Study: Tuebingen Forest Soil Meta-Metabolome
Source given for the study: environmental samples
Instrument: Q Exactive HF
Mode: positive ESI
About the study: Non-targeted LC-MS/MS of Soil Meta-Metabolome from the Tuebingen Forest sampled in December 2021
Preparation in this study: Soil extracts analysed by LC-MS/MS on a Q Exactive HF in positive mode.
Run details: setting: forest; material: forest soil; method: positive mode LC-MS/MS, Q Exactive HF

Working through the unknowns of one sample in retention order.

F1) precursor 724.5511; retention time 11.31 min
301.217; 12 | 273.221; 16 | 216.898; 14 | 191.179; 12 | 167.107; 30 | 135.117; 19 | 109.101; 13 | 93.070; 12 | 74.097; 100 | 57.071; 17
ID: Small ions: 135.117 C10H15+, 109.101 C8H13+, 93.070 C7H9+. No formula scored well. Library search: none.

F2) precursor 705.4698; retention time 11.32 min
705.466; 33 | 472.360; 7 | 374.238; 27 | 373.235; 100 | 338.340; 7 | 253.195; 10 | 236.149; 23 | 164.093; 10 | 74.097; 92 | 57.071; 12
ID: Small ions: 164.093 C7H10N5+. No formula scored well. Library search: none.

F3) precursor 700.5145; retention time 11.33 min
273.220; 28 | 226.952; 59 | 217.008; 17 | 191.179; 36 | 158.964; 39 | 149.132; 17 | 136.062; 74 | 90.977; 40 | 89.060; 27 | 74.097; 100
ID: Small ions: 149.132 C11H17+, 136.062 C5H6N5+, 89.060 C4H9O2+. Often a marker: 136.062 (protonated adenine), 89.060 (polyethylene glycol unit); isomers are possible. No formula scored well. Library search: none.

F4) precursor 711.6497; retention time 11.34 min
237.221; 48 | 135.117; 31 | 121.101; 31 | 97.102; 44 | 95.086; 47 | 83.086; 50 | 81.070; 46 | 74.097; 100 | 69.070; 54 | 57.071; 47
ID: Small ions: 135.117 C10H15+, 97.102 C7H13+, 95.086 C7H11+, 83.086 C6H11+, 81.070 C6H9+, 74.097 C4H12N+. No formula scored well. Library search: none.

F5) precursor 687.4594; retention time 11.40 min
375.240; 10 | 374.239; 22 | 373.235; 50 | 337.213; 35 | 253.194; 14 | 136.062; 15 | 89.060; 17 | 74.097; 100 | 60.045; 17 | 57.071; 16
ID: Small ions: 136.062 C5H6N5+, 89.060 C4H9O2+. Often a marker: 136.062 (protonated adenine), 89.060 (polyethylene glycol unit); isomers are possible. No formula scored well. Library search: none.

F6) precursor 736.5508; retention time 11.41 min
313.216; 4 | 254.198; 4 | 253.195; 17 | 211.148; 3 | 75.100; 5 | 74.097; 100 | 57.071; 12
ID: Ranked ion formulas (unconfirmed): C46H74NO6+ (69% of fragment height). If C46H74NO6+: assigned ions: 313.216 C21H29O2+, 253.195 C19H25+, 57.071 C4H9+. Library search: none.

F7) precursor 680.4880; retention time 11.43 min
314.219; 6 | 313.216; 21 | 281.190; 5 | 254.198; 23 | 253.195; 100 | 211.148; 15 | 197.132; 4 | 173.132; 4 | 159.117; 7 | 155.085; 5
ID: Small ions: 159.117 C12H15+, 155.085 C12H11+. No formula scored well. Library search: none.

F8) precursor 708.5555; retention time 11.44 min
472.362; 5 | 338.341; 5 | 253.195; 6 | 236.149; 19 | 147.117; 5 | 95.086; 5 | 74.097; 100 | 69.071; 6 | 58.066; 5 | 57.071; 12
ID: Small ions: 147.117 C11H15+, 95.086 C7H11+. No formula scored well. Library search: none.

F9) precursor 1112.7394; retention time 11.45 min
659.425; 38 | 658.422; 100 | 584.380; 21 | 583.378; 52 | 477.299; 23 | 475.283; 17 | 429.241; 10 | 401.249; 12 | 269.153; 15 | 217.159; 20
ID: No formula scored well. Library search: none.

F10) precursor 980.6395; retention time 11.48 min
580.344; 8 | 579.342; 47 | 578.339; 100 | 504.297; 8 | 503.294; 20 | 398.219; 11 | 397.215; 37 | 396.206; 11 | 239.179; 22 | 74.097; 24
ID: Small ions: 74.097 C4H12N+. No formula scored well. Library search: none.

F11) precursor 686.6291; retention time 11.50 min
282.279; 27 <C18H36NO+> | 268.263; 27 | 264.267; 15 | 250.252; 19 <C17H32N+> | 95.086; 23 <C7H11+> | 89.060; 26 | 81.070; 19 <C6H9+> | 74.097; 100 <C4H12N+> | 60.045; 73 <C2H6NO+> | 57.070; 23 <C4H9+>
ID: Tentatively the lipid Cer 41:0;O5 (C41H83NO6, [M+H]+).

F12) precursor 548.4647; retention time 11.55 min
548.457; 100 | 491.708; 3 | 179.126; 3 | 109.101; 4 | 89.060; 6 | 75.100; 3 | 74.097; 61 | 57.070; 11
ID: Small ions: 109.101 C8H13+, 89.060 C4H9O2+, 57.070 C4H9+. No formula scored well. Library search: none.

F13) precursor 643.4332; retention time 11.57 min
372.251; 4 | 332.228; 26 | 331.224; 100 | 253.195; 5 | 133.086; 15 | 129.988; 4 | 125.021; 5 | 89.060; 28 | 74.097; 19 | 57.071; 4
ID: Small ions: 89.060 C4H9O2+. Often a marker: 89.060 (polyethylene glycol unit); isomers are possible. No formula scored well. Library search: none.

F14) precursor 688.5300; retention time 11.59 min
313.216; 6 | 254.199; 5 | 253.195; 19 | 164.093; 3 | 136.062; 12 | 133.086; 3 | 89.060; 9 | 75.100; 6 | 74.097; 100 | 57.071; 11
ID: Small ions: 136.062 C5H6N5+, 89.060 C4H9O2+, 74.097 C4H12N+. No formula scored well. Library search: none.

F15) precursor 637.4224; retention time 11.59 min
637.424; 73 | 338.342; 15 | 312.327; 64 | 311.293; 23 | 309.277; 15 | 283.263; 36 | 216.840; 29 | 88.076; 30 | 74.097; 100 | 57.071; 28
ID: Small ions: 88.076 C4H10NO+. No formula scored well. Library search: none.
